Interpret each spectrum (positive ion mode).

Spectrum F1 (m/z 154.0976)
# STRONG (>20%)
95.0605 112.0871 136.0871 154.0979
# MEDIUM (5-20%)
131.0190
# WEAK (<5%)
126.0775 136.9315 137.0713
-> Mass differences fit H2O to 136.0871, C2H2O to 112.0871. Assigned ions: 137.0713 C7H9N2O+, 136.0871 C7H10N3+, 112.0871 C5H10N3+, 95.0605 C5H7N2+. [M+H]+ of C7H11N3O, probably N-Acetylhistamine, CC(=O)NCCc1c[nH]cn1. Confidence 0.87. RT = 0.3 min.
Chance of each structure for C7H11N3O [M+H]+: N-Acetylhistamine, CC(=O)NCCc1c[nH]cn1 0.87 | not listed 0.13

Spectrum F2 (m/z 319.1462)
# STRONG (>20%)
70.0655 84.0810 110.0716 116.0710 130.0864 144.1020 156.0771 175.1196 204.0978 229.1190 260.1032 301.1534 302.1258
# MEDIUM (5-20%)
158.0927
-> Small ions: 144.1020 C7H14NO2+, 130.0864 C6H12NO2+, 116.0710 C5H10NO2+, 84.0810 C5H10N+, 70.0655 C4H8N+. Commonly read as 84.0810 (lysine or pipecolate immonium), 70.0655 (proline immonium), though other structures fit. RT = 0.3 min

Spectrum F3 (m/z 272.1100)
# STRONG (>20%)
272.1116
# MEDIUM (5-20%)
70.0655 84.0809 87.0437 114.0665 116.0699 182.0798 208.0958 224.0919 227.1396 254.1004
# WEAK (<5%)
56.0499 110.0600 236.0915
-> Mass differences fit H2O to 254.1004. C10H19NNaO6+; most likely C10H19NO6 as [M+Na]+. No structure assigned. This scan alone may not settle the call. Confidence 0.86. RT = 0.3 min

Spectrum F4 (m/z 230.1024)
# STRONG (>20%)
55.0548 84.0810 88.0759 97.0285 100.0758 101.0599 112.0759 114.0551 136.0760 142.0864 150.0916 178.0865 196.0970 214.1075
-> Mass differences fit C5H7NO3 to 101.0599. Fragments: 150.0916 C9H12NO+, 101.0599 C5H9O2+, 100.0758 C5H10NO+, 97.0285 C5H5O2+, 88.0759 C4H10NO+, 55.0548 C4H7+. Composition C10H16NO5+; not identified further. Confidence 0.99. RT = 0.4 min

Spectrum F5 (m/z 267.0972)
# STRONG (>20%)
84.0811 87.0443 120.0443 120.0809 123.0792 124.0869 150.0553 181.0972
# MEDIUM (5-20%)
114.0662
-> Mass differences fit C3H2O3 to 181.0972. C12H15N2O5+; most likely C12H14N2O5 as [M+H]+. No structure assigned. Confidence 0.71. RT = 0.5 min

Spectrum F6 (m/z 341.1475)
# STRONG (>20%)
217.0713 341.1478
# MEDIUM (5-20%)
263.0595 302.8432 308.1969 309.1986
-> Best ion formula, uncertain: C17H22N2NaO4+. Confidence 0.54. RT = 3.5 min

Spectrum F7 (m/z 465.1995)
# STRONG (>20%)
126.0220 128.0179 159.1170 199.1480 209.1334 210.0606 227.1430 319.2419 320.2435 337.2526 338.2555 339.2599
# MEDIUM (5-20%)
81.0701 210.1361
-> C24H30N2NaO6+; most likely C24H30N2O6 as [M+Na]+. No structure assigned. This ion alone may not settle the call. Confidence 0.86. RT = 3.6 min

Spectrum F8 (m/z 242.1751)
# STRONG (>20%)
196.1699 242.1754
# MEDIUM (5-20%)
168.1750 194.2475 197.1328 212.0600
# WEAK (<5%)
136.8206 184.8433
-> Mass differences fit CH2O2 to 196.1699, C2H2O3 to 168.1750. Fragments: 196.1699 C12H22NO+, 168.1750 C11H22N+. Best ion formula, uncertain: C13H24NO3+. Confidence 0.89. RT = 4.1 min

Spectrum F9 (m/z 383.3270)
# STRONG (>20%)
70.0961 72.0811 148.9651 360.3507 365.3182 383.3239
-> Peaks explained: 365.3182 C22H41N2O2+, 72.0811 C4H10N+. Best ion formula, uncertain: C22H43N2O3+. Confidence 0.84. RT = 4.6 min

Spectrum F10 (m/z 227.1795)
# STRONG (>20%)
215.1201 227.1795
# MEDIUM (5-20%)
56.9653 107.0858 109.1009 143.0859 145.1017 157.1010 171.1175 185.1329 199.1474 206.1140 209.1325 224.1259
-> Mass differences fit C2H4 to 199.1474, C3H6 to 185.1329, C4H8 to 171.1175. Main product ions: 185.1329 C14H17+, 171.1175 C13H15+, 157.1010 C12H13+, 145.1017 C11H13+. Best ion formula, uncertain: C17H23+. Confidence 0.65. RT = 4.7 min

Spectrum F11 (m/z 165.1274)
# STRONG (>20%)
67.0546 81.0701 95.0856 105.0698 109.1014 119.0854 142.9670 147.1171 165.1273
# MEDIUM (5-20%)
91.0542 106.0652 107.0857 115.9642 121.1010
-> Mass differences fit H2O to 147.1171, C2H6O to 119.0854. Peaks explained: 147.1171 C11H15+, 119.0854 C9H11+, 105.0698 C8H9+, 95.0856 C7H11+, 81.0701 C6H9+, 67.0546 C5H7+. Composition C11H17O+; not identified further. Confidence 1.00. RT = 5.2 min

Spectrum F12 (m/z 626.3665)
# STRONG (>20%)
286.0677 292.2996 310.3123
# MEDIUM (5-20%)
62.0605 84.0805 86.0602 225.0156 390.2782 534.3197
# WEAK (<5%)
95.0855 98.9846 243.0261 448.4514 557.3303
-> Main product ions: 292.2996 C20H38N+, 286.0677 C8H17NO8P+. Best ion formula, uncertain: C29H57NO11P+. Confidence 0.57. RT = 6.4 min

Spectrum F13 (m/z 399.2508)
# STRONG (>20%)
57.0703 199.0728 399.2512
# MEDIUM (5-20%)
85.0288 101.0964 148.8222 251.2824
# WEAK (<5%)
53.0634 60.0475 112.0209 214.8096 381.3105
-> Main product ions: 199.0728 C6H16O5P+, 101.0964 C6H13O+, 85.0288 C4H5O2+, 57.0703 C4H9+. Tentatively Tri(butoxyethyl)phosphate, CCCCOCCOP(=O)(OCCOCCCC)OCCOCCCC (C18H39O7P, [M+H]+). Confidence 0.62. RT = 6.5 min.
Chance of each structure for C18H39O7P [M+H]+: Tri(butoxyethyl)phosphate, CCCCOCCOP(=O)(OCCOCCCC)OCCOCCCC 0.62 | tris[2-(2-methylpropoxy)ethyl] phosphate, CC(C)COCCOP(=O)(OCCOCC(C)C)OCCOCC(C)C 0.09 | tris(2-butan-2-yloxyethyl) phosphate, CCC(C)OCCOP(=O)(OCCOC(C)CC)OCCOC(C)CC 0.04 | not listed 0.25

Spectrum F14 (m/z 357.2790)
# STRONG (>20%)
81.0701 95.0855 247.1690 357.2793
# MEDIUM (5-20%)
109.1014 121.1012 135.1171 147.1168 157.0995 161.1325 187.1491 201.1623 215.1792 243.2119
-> Likely Deoxycholic acid, CC(CCC(=O)O)C1CCC2C3CCC4CC(O)CCC4(C)C3CC(O)C12C or a close isomer (C24H40O4, [M+H-2H2O]+). Likely class: Steroids and steroid derivatives. Confidence 0.76. RT = 6.6 min.
Chance of each structure for C24H40O4 [M+H-2H2O]+: Deoxycholic acid, CC(CCC(=O)O)C1CCC2C3CCC4CC(O)CCC4(C)C3CC(O)C12C 0.24 | Isodeoxycholic acid, CC(CCC(=O)O)C1CCC2C3C(O)CC4CCCCC4(C)C3CC(O)C12C 0.07 | CC(CCC(=O)O)C1CCC2C3CCC4CC(O)CCC4(C)C3C(O)CC12C 0.06 | CC(CCC(=O)O)C1CC(O)C2C3CCC4CC(O)CCC4(C)C3CCC12C 0.04 | CC(CCC(=O)O)C1CCC2C1C(C)CC1C2C(O)CC2CC(O)CCC21C 0.04 | not listed 0.55

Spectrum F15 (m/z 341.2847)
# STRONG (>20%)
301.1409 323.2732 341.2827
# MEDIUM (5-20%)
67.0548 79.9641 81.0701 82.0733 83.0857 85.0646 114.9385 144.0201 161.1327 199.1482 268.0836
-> Composition C24H37O+; not identified further. Likely class: Steroids and steroid derivatives. This scan alone may not settle the call. Confidence 0.93. RT = 6.7 min

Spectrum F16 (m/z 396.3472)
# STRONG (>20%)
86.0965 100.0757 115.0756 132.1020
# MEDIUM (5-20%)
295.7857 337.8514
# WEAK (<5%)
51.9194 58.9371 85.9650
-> Peaks explained: 132.1020 C6H14NO2+, 115.0756 C6H11O2+, 100.0757 C5H10NO+, 86.0965 C5H12N+. Tentatively the lipid FA 18:1 amide of leucine (C24H45NO3, [M+H]+). Confidence 0.67. RT = 8.4 min

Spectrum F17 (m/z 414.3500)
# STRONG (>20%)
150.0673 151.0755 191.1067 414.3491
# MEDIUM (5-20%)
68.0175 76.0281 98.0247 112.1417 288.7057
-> Ranked ion formulas (unconfirmed): C24H49NO2P+ (score 0.11, explains 63%). RT = 8.5 min

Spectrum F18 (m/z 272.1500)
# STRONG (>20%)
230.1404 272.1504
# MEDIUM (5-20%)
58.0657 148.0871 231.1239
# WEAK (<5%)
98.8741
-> Mass differences fit C2H2O to 230.1404. Best ion formula, uncertain: C14H18N5O+. This ion alone may not settle the call. Confidence 0.79. RT = 11.8 min

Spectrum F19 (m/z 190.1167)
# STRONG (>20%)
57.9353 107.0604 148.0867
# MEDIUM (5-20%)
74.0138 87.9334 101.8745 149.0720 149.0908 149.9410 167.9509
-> Best ion formula, uncertain: C10H13N4+. What was isolated is the M+1 isotope of that ion. Confidence 0.88. RT = 11.9 min

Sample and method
Source: Mus musculus
Instrument: Q Exactive
Run details: social defeat: SD; method: C18 reverse phase, positive mode, Q Exactive; latitude and longitude as deposited: 40.10 N, 107.25 W; time: day 62; material: feces; strain: C57BL/6N; treatment: vehicle (borate-buffered saline); setting: normal light:dark cycle
Dataset: ONR Primary - Stool
